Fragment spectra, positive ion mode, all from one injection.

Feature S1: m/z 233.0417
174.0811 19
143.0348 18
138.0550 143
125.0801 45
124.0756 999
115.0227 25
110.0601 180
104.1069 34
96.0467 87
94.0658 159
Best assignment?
Best ion formula, uncertain: C10H10NaO5+. Another ion of the same compound would help confirm this. Some main peaks are unassigned, so the spectrum may be mixed. tR 15 s.

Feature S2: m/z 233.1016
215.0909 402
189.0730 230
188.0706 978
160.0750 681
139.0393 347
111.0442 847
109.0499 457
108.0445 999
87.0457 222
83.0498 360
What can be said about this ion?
Ion formula C10H17O6+; adduct and structure open. This scan alone may not settle the call. Some main peaks are unassigned, so the spectrum may be mixed. tR 21 s.

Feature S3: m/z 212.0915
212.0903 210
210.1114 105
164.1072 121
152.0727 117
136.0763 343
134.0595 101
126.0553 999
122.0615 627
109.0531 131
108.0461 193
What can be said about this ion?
C10H14NO4+; most likely C10H13NO4 as [M+H]+. No structure assigned. This scan alone may not settle the call. tR 30 s.
Assigned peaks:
109.0531 C6H7NO+•
126.0553 C6H8NO2+ (loss of C4H6O2)
134.0595 C8H8NO+ (loss of C2H6O3)
136.0763 C8H10NO+ (loss of C2H4O3)
212.0903 C10H14NO4+ (precursor)

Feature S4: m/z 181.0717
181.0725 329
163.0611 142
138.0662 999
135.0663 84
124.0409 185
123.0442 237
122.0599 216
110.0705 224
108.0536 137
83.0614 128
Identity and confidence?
[M+H]+ of C7H8N4O2, probably Theobromine, Cn1cnc2c1c(=O)[nH]c(=O)n2C. Class: Imidazopyrimidines. tR 36 s.
Assigned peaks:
83.0614 C4H7N2+ (loss of C3H2N2O2)
110.0705 C5H8N3+ (loss of C2HNO2)
135.0663 C6H7N4+ (loss of CH2O2)
138.0662 C6H8N3O+ (loss of HNCO)
163.0611 C7H7N4O+ (loss of H2O)
181.0725 C7H9N4O2+ (precursor)
Ranked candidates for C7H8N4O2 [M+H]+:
0.88 Theobromine, Cn1cnc2c1c(=O)[nH]c(=O)n2C
0.12 not listed

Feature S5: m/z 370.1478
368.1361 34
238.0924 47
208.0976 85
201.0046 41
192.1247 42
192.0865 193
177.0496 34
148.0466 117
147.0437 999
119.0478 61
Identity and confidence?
C17H24NO8+; most likely C17H23NO8 as [M+H]+. No structure assigned. tR 44 s.
Assigned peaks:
147.0437 C9H7O2+
192.0865 C7H14NO5+
208.0976 C11H14NO3+
238.0924 C8H16NO7+
Ranked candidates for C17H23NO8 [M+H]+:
0.11 O=C(C=Cc1ccc(O)cc1)NCCOC1OC(CO)C(O)C(O)C1O (in silico)
0.08 O=C(C=Cc1ccc(OC2OC(CO)C(O)C(O)C2O)cc1)NCCO (in silico)
0.81 not listed

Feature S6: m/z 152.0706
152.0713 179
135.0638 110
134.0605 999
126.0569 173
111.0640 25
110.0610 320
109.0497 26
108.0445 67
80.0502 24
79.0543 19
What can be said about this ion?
Best ion formula, uncertain: C8H10NO2+. The call may need more than this one scan. tR 52 s.
Assigned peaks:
108.0445 C6H6NO+ (loss of C2H4O)
110.0610 C6H8NO+ (loss of C2H2O)
134.0605 C8H8NO+ (loss of H2O)
152.0713 C8H10NO2+ (precursor)

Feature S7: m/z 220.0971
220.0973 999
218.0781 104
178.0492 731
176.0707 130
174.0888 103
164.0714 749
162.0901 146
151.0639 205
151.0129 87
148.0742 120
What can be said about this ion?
Best ion formula, uncertain: C12H14NO3+. Another ion of the same compound would help confirm this. tR 56 s.
Assigned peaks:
151.0639 C8H9NO2+•
164.0714 C9H10NO2+ (loss of C3H4O)
176.0707 C10H10NO2+ (loss of C2H4O)
178.0492 C9H8NO3+ (loss of C3H6)
220.0973 C12H14NO3+ (precursor)

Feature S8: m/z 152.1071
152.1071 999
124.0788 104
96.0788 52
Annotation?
Ion formula C9H14NO+; adduct and structure open. This scan alone may not settle the call. tR 84 s.

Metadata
Source given for the study: food metagenome
Instrument: maXis
Method: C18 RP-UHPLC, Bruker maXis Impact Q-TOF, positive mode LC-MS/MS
Material: food and beverage
Extract: ethanol
Title: Global Foodomics dataset 3500
Accession: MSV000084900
